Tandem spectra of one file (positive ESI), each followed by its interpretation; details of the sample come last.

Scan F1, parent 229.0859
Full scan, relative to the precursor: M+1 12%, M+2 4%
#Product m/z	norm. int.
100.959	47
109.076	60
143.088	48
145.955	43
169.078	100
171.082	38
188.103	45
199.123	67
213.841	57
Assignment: Ion formula C14H13O3+; adduct and structure open. A better scan would help confirm this. Much of the strong signal is not assigned to this ion. tR 8.3 min. CE 15.

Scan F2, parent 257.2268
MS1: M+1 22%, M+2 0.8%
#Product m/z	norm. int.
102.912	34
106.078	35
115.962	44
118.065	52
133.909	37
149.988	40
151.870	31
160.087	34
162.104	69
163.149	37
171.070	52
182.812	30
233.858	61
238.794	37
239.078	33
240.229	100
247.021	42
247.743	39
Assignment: Ion formula probably C19H29+. A better scan would help confirm this. Much of the strong signal is not assigned to this ion. tR 8.4 min. CE 15.

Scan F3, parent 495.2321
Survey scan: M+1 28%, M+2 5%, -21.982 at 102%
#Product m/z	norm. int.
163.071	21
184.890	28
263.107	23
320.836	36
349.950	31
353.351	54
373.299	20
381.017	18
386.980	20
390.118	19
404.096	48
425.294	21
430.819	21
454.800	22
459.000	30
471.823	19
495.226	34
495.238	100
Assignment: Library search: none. No confident formula. tR 8.4 min. CE 15.

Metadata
Mass spectrometer: Waters SYNAPT G2-S
